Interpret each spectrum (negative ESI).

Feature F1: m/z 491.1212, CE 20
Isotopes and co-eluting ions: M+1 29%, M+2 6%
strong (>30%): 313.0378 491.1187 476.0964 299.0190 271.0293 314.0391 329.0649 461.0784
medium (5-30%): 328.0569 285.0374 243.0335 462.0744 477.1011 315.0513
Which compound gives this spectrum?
Composition C23H23O12-; not identified further. Eluted at 16 s.

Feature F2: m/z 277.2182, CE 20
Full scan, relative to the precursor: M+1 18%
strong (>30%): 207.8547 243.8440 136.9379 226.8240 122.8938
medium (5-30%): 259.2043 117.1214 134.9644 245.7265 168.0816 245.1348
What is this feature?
C18H29O2-; most likely C18H30O2 as [M-H]-. No structure assigned. Much of the strong signal is not assigned to this ion. Eluted at 143 s.

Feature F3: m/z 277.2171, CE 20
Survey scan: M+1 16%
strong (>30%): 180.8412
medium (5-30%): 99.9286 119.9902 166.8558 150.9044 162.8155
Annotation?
Tentative composition C18H29O2-. Much of the strong signal is not assigned to this ion. Eluted at 144 s.

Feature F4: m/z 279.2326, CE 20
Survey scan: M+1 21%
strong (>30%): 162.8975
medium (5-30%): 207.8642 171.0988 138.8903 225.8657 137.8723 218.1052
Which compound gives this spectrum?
Tentative composition C18H31O2-. Much of the strong signal is not assigned to this ion. Eluted at 161 s.

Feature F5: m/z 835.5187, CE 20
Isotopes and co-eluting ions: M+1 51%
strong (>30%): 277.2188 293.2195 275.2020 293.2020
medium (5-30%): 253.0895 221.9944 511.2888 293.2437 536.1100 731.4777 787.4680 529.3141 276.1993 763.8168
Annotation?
Tentative composition C46H75O13-. This scan alone may not settle the call. Eluted at 177 s.

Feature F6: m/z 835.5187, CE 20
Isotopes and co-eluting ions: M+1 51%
strong (>30%): 277.2155 [C18H29O2-] 293.2160 275.2025 [C18H27O2-]
medium (5-30%): 235.0737 789.5203 493.2809 [C27H41O8-] 235.1672 771.4701 [C44H67O11- (loss of C2H8O2)]
weak (<5%): 513.3011 235.1859 294.2159 253.0975 236.1775 178.8483
Annotation?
Tentative composition C46H75O13-. This scan alone may not settle the call. Eluted at 178 s.

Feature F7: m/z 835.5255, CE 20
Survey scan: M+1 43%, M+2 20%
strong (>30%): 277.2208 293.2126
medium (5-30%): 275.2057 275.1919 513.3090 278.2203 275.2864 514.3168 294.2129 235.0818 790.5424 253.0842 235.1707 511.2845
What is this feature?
Tentative composition C46H75O13-. This scan alone may not settle the call. Much of the strong signal is not assigned to this ion. Eluted at 178 s.

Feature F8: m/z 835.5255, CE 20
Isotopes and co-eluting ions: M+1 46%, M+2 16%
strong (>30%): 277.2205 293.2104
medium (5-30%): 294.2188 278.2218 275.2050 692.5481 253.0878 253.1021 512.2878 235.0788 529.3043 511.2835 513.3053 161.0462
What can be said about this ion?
Tentative composition C46H75O13-. This scan alone may not settle the call. Much of the strong signal is not assigned to this ion. Eluted at 179 s.

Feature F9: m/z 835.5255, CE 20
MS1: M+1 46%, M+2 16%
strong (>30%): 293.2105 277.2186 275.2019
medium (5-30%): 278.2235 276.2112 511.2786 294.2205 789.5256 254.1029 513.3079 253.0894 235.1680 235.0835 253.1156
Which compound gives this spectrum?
Tentative composition C46H75O13-. This scan alone may not settle the call. Eluted at 179 s.

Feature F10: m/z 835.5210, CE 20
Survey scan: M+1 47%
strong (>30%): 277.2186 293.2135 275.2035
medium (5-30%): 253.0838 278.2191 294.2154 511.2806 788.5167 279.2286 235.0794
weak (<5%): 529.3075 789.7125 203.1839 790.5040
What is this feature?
Tentative composition C46H75O13-. This scan alone may not settle the call. Eluted at 180 s.

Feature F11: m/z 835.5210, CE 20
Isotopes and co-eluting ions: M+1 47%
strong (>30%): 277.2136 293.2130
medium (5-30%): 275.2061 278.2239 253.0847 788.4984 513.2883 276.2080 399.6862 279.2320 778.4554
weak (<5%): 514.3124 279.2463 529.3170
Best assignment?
Tentative composition C46H75O13-. This scan alone may not settle the call. Much of the strong signal is not assigned to this ion. Eluted at 180 s.

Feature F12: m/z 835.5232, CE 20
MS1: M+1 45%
strong (>30%): 277.2176 [C18H29O2-] 293.2146
medium (5-30%): 275.1992 253.0923 [C9H17O8-] 789.4800 [C44H69O12- (loss of C2H6O)] 513.2877 [C30H41O7-] 278.2192 720.4467 276.2059 171.0974 277.2452 788.4999 196.1331 511.3054 [C31H43O6-]
Which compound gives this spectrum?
Tentative composition C46H75O13-. This scan alone may not settle the call. Eluted at 181 s.

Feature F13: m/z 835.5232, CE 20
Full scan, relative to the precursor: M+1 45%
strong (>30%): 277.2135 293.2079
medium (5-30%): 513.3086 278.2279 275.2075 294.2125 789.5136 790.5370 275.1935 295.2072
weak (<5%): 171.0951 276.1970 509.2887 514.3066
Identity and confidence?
Tentative composition C46H75O13-. This scan alone may not settle the call. Much of the strong signal is not assigned to this ion. Eluted at 181 s.

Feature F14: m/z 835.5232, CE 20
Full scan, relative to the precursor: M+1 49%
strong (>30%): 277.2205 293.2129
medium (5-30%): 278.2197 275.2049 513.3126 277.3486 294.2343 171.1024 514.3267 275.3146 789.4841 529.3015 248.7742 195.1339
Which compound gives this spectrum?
Tentative composition C46H75O13-. This scan alone may not settle the call. Much of the strong signal is not assigned to this ion. Eluted at 182 s.

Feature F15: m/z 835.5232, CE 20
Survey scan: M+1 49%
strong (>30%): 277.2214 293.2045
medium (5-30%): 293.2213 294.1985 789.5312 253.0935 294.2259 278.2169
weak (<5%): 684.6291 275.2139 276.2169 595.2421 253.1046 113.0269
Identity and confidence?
Tentative composition C46H75O13-. This scan alone may not settle the call. Much of the strong signal is not assigned to this ion. Eluted at 182 s.

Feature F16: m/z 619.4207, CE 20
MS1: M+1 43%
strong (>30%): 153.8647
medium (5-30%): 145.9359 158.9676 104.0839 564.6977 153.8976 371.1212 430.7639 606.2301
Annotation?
Tentative composition C36H59O8-. Much of the strong signal is not assigned to this ion. Eluted at 191 s.

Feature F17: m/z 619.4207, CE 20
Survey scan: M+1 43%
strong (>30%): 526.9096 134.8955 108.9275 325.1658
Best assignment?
Tentative composition C36H59O8-. Much of the strong signal is not assigned to this ion. Eluted at 191 s.

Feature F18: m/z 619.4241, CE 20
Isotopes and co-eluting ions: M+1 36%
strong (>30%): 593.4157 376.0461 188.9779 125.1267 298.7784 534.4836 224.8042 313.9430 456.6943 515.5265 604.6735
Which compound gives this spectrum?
Tentative composition C36H59O8-. This scan alone may not settle the call. Much of the strong signal is not assigned to this ion. Eluted at 192 s.

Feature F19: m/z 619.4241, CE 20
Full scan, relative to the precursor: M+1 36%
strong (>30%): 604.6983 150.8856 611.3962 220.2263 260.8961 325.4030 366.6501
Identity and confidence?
Tentative composition C36H59O8-. This scan alone may not settle the call. Much of the strong signal is not assigned to this ion. Eluted at 192 s.

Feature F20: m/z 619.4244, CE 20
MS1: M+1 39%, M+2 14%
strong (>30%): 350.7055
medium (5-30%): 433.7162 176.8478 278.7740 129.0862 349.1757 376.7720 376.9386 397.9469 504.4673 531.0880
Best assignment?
Tentative composition C36H59O8-. This scan alone may not settle the call. Much of the strong signal is not assigned to this ion. Eluted at 192 s.

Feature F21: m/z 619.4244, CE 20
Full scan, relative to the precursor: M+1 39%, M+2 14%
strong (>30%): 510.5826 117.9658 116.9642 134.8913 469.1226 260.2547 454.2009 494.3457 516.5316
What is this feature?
Tentative composition C36H59O8-. This scan alone may not settle the call. Much of the strong signal is not assigned to this ion. Eluted at 192 s.

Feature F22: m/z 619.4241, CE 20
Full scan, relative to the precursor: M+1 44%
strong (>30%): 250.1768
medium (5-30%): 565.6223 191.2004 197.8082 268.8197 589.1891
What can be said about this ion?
Tentative composition C36H59O8-. This scan alone may not settle the call. Eluted at 193 s.

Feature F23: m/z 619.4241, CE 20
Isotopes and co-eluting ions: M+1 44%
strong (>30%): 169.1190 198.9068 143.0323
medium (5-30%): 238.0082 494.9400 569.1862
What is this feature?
Tentative composition C36H59O8-. This scan alone may not settle the call. Much of the strong signal is not assigned to this ion. Eluted at 193 s.

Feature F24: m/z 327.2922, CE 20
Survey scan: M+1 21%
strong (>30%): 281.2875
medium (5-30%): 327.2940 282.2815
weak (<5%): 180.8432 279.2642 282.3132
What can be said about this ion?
Composition C20H39O3-; not identified further. This scan alone may not settle the call. Eluted at 194 s.

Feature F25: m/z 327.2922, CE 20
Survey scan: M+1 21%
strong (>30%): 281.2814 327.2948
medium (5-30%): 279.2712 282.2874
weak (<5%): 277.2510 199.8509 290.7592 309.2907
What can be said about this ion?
Composition C20H39O3-; not identified further. This scan alone may not settle the call. Much of the strong signal is not assigned to this ion. Eluted at 194 s.

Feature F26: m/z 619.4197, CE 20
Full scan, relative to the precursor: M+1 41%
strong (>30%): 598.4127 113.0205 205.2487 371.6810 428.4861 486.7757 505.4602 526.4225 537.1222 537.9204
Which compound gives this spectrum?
Tentative composition C36H59O8-. This scan alone may not settle the call. Much of the strong signal is not assigned to this ion. Eluted at 199 s.

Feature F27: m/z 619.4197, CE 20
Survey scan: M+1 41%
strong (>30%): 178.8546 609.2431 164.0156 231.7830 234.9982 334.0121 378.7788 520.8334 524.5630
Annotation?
Tentative composition C36H59O8-. This scan alone may not settle the call. Much of the strong signal is not assigned to this ion. Eluted at 200 s.

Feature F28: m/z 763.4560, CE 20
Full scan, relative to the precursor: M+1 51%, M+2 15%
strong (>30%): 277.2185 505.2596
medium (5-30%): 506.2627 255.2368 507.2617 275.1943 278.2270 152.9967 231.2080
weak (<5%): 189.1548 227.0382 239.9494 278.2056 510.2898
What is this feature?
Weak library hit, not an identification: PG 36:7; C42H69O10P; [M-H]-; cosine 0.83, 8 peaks. Eluted at 200 s.

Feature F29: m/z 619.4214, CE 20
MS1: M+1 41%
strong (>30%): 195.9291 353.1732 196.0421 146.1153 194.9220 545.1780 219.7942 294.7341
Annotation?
Tentative composition C36H59O8-. This scan alone may not settle the call. Much of the strong signal is not assigned to this ion. Eluted at 202 s.

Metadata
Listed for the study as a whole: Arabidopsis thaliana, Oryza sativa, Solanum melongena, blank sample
Acquired on: Waters XEVO-G2QTOF
Title: A lipidome atlas in MS-DIAL 4 (Plants study)
Repository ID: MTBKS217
